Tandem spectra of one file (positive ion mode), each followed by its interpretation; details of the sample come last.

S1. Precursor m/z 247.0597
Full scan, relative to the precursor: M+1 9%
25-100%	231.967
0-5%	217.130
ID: The ion is C13H11O5+. A better scan would help confirm this. Some main peaks are unassigned, so the spectrum may be mixed. Eluted at 71.1 min. Collision energy 35.

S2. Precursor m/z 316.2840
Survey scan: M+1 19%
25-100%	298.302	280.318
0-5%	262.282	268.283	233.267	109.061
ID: Ion formula probably C18H38NO3+. A better scan would help confirm this. Some main peaks are unassigned, so the spectrum may be mixed. Eluted at 64.5 min. Collision energy 35.

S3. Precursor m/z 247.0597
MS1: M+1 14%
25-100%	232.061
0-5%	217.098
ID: The ion is C13H11O5+. A better scan would help confirm this. Some main peaks are unassigned, so the spectrum may be mixed. Eluted at 71.0 min. Collision energy 35.

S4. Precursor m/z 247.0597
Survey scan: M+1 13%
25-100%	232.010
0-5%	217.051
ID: The ion is C13H11O5+. A better scan would help confirm this. Some main peaks are unassigned, so the spectrum may be mixed. Eluted at 71.1 min. Collision energy 35.

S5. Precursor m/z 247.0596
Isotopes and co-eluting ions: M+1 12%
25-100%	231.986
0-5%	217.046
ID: The ion is C13H11O5+. A better scan would help confirm this. Some main peaks are unassigned, so the spectrum may be mixed. Eluted at 71.2 min. Collision energy 35.

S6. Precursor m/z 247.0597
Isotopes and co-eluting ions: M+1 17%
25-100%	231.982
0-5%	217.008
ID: The ion is C13H11O5+. A better scan would help confirm this. Some main peaks are unassigned, so the spectrum may be mixed. Eluted at 71.2 min. Collision energy 35.

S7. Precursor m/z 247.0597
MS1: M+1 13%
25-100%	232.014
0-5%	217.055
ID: The ion is C13H11O5+. A better scan would help confirm this. Some main peaks are unassigned, so the spectrum may be mixed. Eluted at 71.0 min. Collision energy 35.

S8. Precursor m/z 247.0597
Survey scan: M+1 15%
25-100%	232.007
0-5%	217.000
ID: The ion is C13H11O5+. A better scan would help confirm this. Some main peaks are unassigned, so the spectrum may be mixed. Eluted at 71.2 min. Collision energy 35.

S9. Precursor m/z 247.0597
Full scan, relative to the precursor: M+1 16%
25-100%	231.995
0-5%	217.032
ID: The ion is C13H11O5+. A better scan would help confirm this. Some main peaks are unassigned, so the spectrum may be mixed. Eluted at 71.1 min. Collision energy 35.

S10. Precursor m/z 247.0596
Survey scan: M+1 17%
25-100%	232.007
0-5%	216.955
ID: The ion is C13H11O5+. A better scan would help confirm this. Some main peaks are unassigned, so the spectrum may be mixed. Eluted at 71.3 min. Collision energy 35.

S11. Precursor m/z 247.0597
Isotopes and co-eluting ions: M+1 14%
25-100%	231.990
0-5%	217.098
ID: The ion is C13H11O5+. A better scan would help confirm this. Some main peaks are unassigned, so the spectrum may be mixed. Eluted at 71.1 min. Collision energy 35.

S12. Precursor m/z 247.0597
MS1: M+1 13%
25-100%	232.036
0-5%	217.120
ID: [M+H]+ of C13H10O5; a weak lead is Isopimpinellin, COc1c2ccoc2c(OC)c2oc(=O)ccc12 or something close to it. A better scan would help confirm this. Confidence 0.58. Eluted at 71.2 min. Collision energy 35.
Assigned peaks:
  232.036 C12H8O5+•
Ranked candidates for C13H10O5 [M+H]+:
  Isopimpinellin, COc1c2ccoc2c(OC)c2oc(=O)ccc12 0.48
  5,6-dimethoxyfuro[2,3-h]chromen-2-one, COc1c(OC)c2occc2c2oc(=O)ccc12 0.07
  4,9-dimethoxyfuro[3,2-g]chromen-5-one, COc1c2occc2c(OC)c2c(=O)ccoc12 0.05
  4,9-dimethoxyfuro[2,3-g]chromen-6-one, COc1c2ccc(=O)oc2c(OC)c2ccoc12 0.04
  3,4-dimethoxyfuro[3,2-g]chromen-7-one, COc1coc2cc3oc(=O)ccc3c(OC)c12 0.04
  not listed 0.32

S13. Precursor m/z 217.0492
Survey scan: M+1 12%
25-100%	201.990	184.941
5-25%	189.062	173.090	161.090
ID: Likely iron adduct ion: FeC6H18O3Na+. A better scan would help confirm this. Confidence 0.74. Eluted at 67.7 min. Collision energy 35.

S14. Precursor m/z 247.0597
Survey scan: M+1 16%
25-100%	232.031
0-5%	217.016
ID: The ion is C13H11O5+. A better scan would help confirm this. Some main peaks are unassigned, so the spectrum may be mixed. Eluted at 71.3 min. Collision energy 35.

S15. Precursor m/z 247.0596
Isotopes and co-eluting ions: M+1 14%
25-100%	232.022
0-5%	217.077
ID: The ion is C13H11O5+. A better scan would help confirm this. Some main peaks are unassigned, so the spectrum may be mixed. Eluted at 71.3 min. Collision energy 35.

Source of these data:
Listed for the study as a whole: Petroselinum crispum, blank sample
Acquired on: LTQ-FT (Thermo Fisher Scientific)
Sample metadata: treatment: cultivation shelf grown, 34S labeled; tissue: root; organism: Petroselinum crispum; cultivar: Paramount
Title: LC-MS analysis of parsley
